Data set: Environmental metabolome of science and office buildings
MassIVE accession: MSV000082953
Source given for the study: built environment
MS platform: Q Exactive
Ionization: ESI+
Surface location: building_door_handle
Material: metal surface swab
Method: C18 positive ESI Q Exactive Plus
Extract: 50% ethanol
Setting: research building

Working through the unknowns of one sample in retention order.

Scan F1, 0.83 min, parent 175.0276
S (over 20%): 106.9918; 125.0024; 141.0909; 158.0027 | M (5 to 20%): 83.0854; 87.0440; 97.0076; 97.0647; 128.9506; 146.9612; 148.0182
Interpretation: By mass alone: 87.0440 C4H7O2+. No confident formula. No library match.

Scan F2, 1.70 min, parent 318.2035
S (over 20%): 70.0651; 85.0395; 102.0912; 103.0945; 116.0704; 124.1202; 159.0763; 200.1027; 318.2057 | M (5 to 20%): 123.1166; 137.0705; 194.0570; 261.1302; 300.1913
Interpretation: By mass alone: 159.0763 C6H11N2O3+, 123.1166 C9H15+, 116.0704 C5H10NO2+, 102.0912 C5H12NO+, 85.0395 C3H5N2O+, 70.0651 C4H8N+. No confident formula. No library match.

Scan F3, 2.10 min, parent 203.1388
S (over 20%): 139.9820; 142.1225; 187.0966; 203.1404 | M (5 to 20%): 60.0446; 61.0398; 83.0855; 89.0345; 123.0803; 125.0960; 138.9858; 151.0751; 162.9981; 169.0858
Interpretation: Tentative composition C9H19N2O3+. Much of the strong signal is not assigned to this ion.

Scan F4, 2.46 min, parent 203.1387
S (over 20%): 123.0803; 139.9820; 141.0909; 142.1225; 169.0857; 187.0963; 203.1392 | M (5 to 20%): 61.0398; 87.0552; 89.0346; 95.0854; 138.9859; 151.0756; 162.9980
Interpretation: Tentative composition C9H19N2O3+. Much of the strong signal is not assigned to this ion.

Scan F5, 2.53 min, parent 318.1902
S (over 20%): 72.0807; 95.0855 [C7H11+]; 99.0440 [C5H7O2+]; 104.1069; 109.0647 [C7H9O+]; 137.0602 [C8H9O2+]; 149.0594 [C9H9O2+]; 151.0391 [C8H7O3+]; 177.0546; 219.1354; 265.1433 [C15H21O4+ (2 H2O + NH3 lost)]; 277.1031; 283.1209; 283.1547 [C15H23O5+ (H2O + NH3 lost)]
Interpretation: Tentative composition C15H28NO6+. A better scan would help confirm this.

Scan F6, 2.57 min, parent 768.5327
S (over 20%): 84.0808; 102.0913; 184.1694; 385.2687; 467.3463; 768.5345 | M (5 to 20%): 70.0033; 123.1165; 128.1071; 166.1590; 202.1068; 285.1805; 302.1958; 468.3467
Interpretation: By mass alone: 166.1590 C11H20N+, 128.1071 C7H14NO+, 123.1165 C9H15+, 102.0913 C5H12NO+, 84.0808 C5H10N+. No confident formula. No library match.

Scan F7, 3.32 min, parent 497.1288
S (over 20%): 181.0493 [C9H9O4+] | M (5 to 20%): 137.0597 [C8H9O2+]; 151.0389 [C8H7O3+]; 177.0543 [C10H9O3+]; 199.0598 [C9H11O5+]; 271.0964 [C16H15O4+]; 325.0907 [C15H17O8+] | W (up to 5%): 155.0700 [C8H11O3+]; 182.0530; 329.1019 [C18H17O6+]; 451.1750
Interpretation: Ion C22H25O13+, likely [M+H]+ of C22H24O13; structure open. Likely class: Tannins.
Structure candidates for C22H24O13 [M+H]+, most likely first: COc1cc(C(=O)OCC2OC(Oc3ccc(O)c(C(=O)O)c3)C(O)C(O)C2O)cc(OC)c1O: 0.26; not listed: 0.74

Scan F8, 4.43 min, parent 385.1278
S (over 20%): 307.0961 [C19H15O4+ (C2H6O3 lost)]; 385.1270 [C21H21O7+ (precursor)] | M (5 to 20%): 93.0698 [C7H9+]; 95.0854 [C7H11+]; 97.0648 [C6H9O+]; 99.0439 [C5H7O2+]; 123.0804 [C8H11O+]; 125.0959 [C8H13O+]; 127.0753 [C7H11O2+]; 153.0541 [C8H9O3+]; 183.1014 [C10H15O3+]; 323.0907 [C19H15O5+ (C2H6O2 lost)]; 351.2162; 355.1169 [C20H19O6+ (CH2O lost)]
Interpretation: Tentative composition C21H21O7+.

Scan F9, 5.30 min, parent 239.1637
S (over 20%): 59.0493 [C3H7O+]; 81.0698 [C6H9+]; 89.0596; 93.0699 [C7H9+]; 95.0854 [C7H11+]; 105.0334 [C7H5O+]; 107.0854 [C8H11+]; 133.0858; 153.0909 [C9H13O2+ (C5H10O lost)]; 161.1324 [C12H17+ (C2H6O3 lost)]; 163.0751; 185.1326 [C14H17+ (3 H2O lost)]; 203.1430 [C14H19O+ (2 H2O lost)]; 221.1532 [C14H21O2+ (H2O lost)]
Interpretation: Ion C14H23O3+, likely [M+H]+ of C14H22O3; structure open.

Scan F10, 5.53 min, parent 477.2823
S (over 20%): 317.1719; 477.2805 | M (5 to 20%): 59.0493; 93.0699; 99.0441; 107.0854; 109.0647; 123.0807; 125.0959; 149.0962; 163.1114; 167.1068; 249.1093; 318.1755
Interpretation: By mass alone: 167.1068 C10H15O2+, 163.1114 C11H15O+, 149.0962 C10H13O+, 125.0959 C8H13O+, 123.0807 C8H11O+, 109.0647 C7H9O+, 107.0854 C8H11+, 99.0441 C5H7O2+, 93.0699 C7H9+, 59.0493 C3H7O+. Ranked ion formulas (unconfirmed): C25H42NaO7+ 0.23. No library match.

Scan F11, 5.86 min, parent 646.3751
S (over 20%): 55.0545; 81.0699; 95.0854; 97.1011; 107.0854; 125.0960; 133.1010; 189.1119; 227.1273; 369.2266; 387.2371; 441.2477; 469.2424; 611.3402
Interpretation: By mass alone: 133.1010 C10H13+, 125.0960 C8H13O+, 107.0854 C8H11+, 97.1011 C7H13+, 95.0854 C7H11+, 81.0699 C6H9+, 55.0545 C4H7+. No confident formula. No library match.

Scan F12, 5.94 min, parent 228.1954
S (over 20%): 67.0543 [C5H7+]; 69.0699 [C5H9+]; 81.0698 [C6H9+]; 83.0854 [C6H11+]; 95.0854 [C7H11+]; 97.1011 [C7H13+]; 100.1119 [C6H14N+]; 105.0334; 109.1011 [C8H13+]; 151.0388; 175.1479 [C13H19+ (2 H2O + NH3 lost)]; 193.1585 [C13H21O+ (H2O + NH3 lost)] | M (5 to 20%): 119.0854 [C9H11+]; 151.1115 [C10H15O+ (C3H11NO lost)]
Interpretation: The ion is C13H26NO2+.

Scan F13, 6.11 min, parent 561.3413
S (over 20%): 561.3413 [C30H50NaO8+ (precursor)] | M (5 to 20%): 81.0699 [C6H9+]; 95.0856 [C7H11+]; 97.1011 [C7H13+]; 99.0439 [C5H7O2+]; 107.0850 [C8H11+]; 109.1010 [C8H13+]; 125.0962 [C8H13O+]; 189.1123 [C9H17O4+]; 227.1273 [C12H19O4+]; 345.2028 [C19H30NaO4+]; 401.2291 [C22H34NaO5+]; 419.2412; 445.2566 [C24H38NaO6+]
Interpretation: Tentative composition C30H50NaO8+.

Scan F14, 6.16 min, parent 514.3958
S (over 20%): 71.0855 [C5H11+]; 85.1011 [C6H13+]; 89.0595 [C4H9O2+]; 133.0857 [C6H13O3+]; 468.2641 | M (5 to 20%): 57.0701 [C4H9+]; 73.0646 [C4H9O+]; 81.0699 [C6H9+]; 95.0854 [C7H11+]; 125.0960 [C8H13O+]; 177.1120 [C8H17O4+]; 215.2000 [C13H27O2+]; 371.2277 [C16H35O9+]; 497.3669 [C25H53O9+ (NH3 lost)]
Interpretation: Tentative composition C25H56NO9+. A better scan would help confirm this.
Structure candidates for C25H52O9 [M+NH4]+, most likely first: CCCCCCCCCOCCOCCOCCOCCOCCOCCOCCOCCO: 0.39; not listed: 0.61

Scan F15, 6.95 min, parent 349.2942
S (over 20%): 57.0701 [C4H9+]; 71.0855 [C5H11+]; 85.1011 [C6H13+]; 89.0596; 133.0858; 195.1226 [C8H19O5+] | M (5 to 20%): 107.0702 [C4H11O3+]; 130.0861; 151.0963 [C6H15O4+]; 177.1119; 227.2001; 349.2942 [C19H41O5+ (precursor)]
Interpretation: Likely 2-[2-[2-(2-undecoxyethoxy)ethoxy]ethoxy]ethanol, CCCCCCCCCCCOCCOCCOCCOCCO or a close isomer (C19H40O5, [M+H]+). Likely class: Organooxygen compounds.
Structure candidates for C19H40O5 [M+H]+, most likely first: 2-[2-[2-(2-undecoxyethoxy)ethoxy]ethoxy]ethanol, CCCCCCCCCCCOCCOCCOCCOCCO: 0.72; not listed: 0.28

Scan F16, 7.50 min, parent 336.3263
S (over 20%): 57.0701 [C4H9+]; 67.0542 [C5H7+]; 69.0699 [C5H9+]; 81.0698 [C6H9+]; 83.0854 [C6H11+]; 89.0596; 95.0854 [C7H11+]; 97.1010 [C7H13+]; 109.1011 [C8H13+]; 121.1011 [C9H13+]; 123.1165 [C9H15+]; 301.2872; 319.2993 [C22H39O+ (NH3 lost)]; 336.3251 [C22H42NO+ (precursor)]
Interpretation: A weak lead: FA 22:2 amide, C22H41NO, [M+H]+.

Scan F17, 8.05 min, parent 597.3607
S (over 20%): 57.0701 [C4H9+]; 81.0697 [C6H9+]; 95.0854 [C7H11+]; 109.1012 [C8H13+]; 138.0288; 139.0363 [C5H8NaO3+]; 211.0941 [C9H16NaO4+]; 223.1296 [C11H20NaO3+]; 267.1201 [C12H20NaO5+]; 339.1413 [C15H24NaO7+]; 395.2040 [C19H32NaO7+]; 439.2293 [C21H36NaO8+]; 455.2254 [C21H36NaO9+] | M (5 to 20%): 97.1011 [C7H13+]
Interpretation: Tentative composition C30H54NaO10+. Another ion of the same compound would help confirm this.

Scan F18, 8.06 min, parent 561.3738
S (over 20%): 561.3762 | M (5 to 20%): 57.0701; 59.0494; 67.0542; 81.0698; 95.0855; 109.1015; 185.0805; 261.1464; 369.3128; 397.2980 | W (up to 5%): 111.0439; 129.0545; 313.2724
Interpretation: By mass alone: 129.0545 C6H9O3+, 111.0439 C6H7O2+, 109.1015 C8H13+, 95.0855 C7H11+, 81.0698 C6H9+, 67.0542 C5H7+, 59.0494 C3H7O+, 57.0701 C4H9+. Ranked ion formulas (unconfirmed): C28H53N2O9+ 0.47. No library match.

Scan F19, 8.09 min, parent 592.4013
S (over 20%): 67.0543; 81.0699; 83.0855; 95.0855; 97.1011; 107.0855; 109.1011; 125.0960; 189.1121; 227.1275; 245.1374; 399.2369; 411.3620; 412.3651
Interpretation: By mass alone: 125.0960 C8H13O+, 109.1011 C8H13+, 107.0855 C8H11+, 97.1011 C7H13+, 95.0855 C7H11+, 83.0855 C6H11+, 81.0699 C6H9+, 67.0543 C5H7+. No confident formula. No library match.

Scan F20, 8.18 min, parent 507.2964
S (over 20%): 427.3387 [C23H48NaO5+ (SO3 lost)] | M (5 to 20%): 428.3428
Interpretation: [M+Na]+ of C23H48O8S; a weak lead is CCCCCCCCCCCCCCCOCCOCCOCCOCCOS(=O)(=O)O or something close to it. A better scan would help confirm this.
Structure candidates for C23H48O8S [M+Na]+, most likely first: CCCCCCCCCCCCCCCOCCOCCOCCOCCOS(=O)(=O)O: 0.60; not listed: 0.40

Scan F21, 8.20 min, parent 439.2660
S (over 20%): 327.1409 [C14H24NaO7+]; 439.2661 [C22H40NaO7+ (precursor)] | W (up to 5%): 69.0699 [C5H9+]; 81.0699 [C6H9+]; 83.0855 [C6H11+]; 95.0855 [C7H11+]; 107.0853 [C8H11+]; 109.1012 [C8H13+]; 121.1010 [C9H13+]; 123.1166 [C9H15+]; 147.1166 [C11H15+]; 271.0781 [C10H16NaO7+]; 328.1453; 383.2031 [C18H32NaO7+ (C4H8 lost)]
Interpretation: Ion C22H40NaO7+, likely [M+Na]+ of C22H40O7; structure open. Likely class: Carboxylic acids and derivatives. A better scan would help confirm this.
Structure candidates for C22H40O7 [M+Na]+, most likely first: CCCCOC(=O)CC(O)(CC(=O)OCC(CC)CCCC)C(=O)OCCCC: 0.44; CCCCOC(=O)CC(O)(CC(=O)OCCCC)C(=O)OCC(CC)CCCC: 0.08; CCCCCCCCOC(=O)CC(O)(CC(=O)OCCCC)C(=O)OCCCC: 0.06; not listed: 0.42

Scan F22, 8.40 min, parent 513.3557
S (over 20%): 95.0854 [C7H11+]; 109.1011 [C8H13+]; 121.1010 [C9H13+]; 173.1158; 179.1063 [C11H15O2+]; 185.1324 [C14H17+]; 191.1792 [C14H23+]; 203.1429 [C14H19O+]; 203.1791 [C15H23+]; 263.1634 [C16H23O3+]; 453.3353 [C30H45O3+ (H5NaO2 lost)] | M (5 to 20%): 81.0698 [C6H9+]; 189.1637 [C14H21+]; 217.1949 [C16H25+]
Interpretation: Tentative composition C30H50NaO5+. A better scan would help confirm this.

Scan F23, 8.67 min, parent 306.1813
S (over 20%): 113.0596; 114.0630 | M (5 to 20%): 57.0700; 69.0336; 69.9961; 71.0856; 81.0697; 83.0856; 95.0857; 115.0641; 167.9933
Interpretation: By mass alone: 113.0596 C6H9O2+, 95.0857 C7H11+, 83.0856 C6H11+, 81.0697 C6H9+, 71.0856 C5H11+, 69.0336 C4H5O+, 57.0700 C4H9+. No confident formula. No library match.

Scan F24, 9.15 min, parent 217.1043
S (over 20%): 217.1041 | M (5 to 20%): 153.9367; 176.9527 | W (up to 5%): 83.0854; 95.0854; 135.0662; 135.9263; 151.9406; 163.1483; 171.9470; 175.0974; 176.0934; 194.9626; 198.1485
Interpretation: By mass alone: 135.0662 C6H7N4+. No confident formula. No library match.

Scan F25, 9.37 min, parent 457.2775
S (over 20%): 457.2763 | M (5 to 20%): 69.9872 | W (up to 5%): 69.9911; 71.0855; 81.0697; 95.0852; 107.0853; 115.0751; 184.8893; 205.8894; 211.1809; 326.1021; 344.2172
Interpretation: By mass alone: 115.0751 C6H11O2+, 107.0853 C8H11+, 95.0852 C7H11+, 81.0697 C6H9+, 71.0855 C5H11+. No confident formula. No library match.

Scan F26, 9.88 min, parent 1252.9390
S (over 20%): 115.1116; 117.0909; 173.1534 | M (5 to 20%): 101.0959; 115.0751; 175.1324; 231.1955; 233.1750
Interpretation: By mass alone: 173.1534 C10H21O2+, 117.0909 C6H13O2+, 115.1116 C7H15O+, 115.0751 C6H11O2+, 101.0959 C6H13O+. No confident formula. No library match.

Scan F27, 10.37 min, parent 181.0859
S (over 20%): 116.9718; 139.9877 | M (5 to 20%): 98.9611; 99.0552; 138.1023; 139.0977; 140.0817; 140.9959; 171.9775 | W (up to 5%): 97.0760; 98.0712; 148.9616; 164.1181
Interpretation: By mass alone: 140.0817 C6H10N3O+. No confident formula. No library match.

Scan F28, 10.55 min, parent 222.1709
S (over 20%): 73.0284; 85.0761 [C4H9N2+]; 97.0759 [C5H9N2+]; 110.0710 [C5H8N3+]; 111.0916 [C6H11N2+]; 112.0869 [C5H10N3+]; 124.0866 [C6H10N3+ (C5H10N2 lost)]; 136.0867 [C7H10N3+ (C4H10N2 lost)]; 138.1023 [C7H12N3+ (C4H8N2 lost)]; 140.9618; 158.9725; 164.1175 [C9H14N3+ (C2H6N2 lost)]; 179.1287 [C9H15N4+ (C2H5N lost)]; 222.1696 [C11H20N5+ (precursor)]
Interpretation: Ion C11H20N5+, likely [M+H]+ of C11H19N5; structure open.

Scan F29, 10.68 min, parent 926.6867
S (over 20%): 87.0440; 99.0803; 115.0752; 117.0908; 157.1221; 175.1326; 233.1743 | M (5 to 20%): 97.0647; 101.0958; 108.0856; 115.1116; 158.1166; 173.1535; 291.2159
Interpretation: By mass alone: 173.1535 C10H21O2+, 157.1221 C9H17O2+, 117.0908 C6H13O2+, 115.1116 C7H15O+, 115.0752 C6H11O2+, 101.0958 C6H13O+, 99.0803 C6H11O+, 97.0647 C6H9O+, 87.0440 C4H7O2+. No confident formula. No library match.
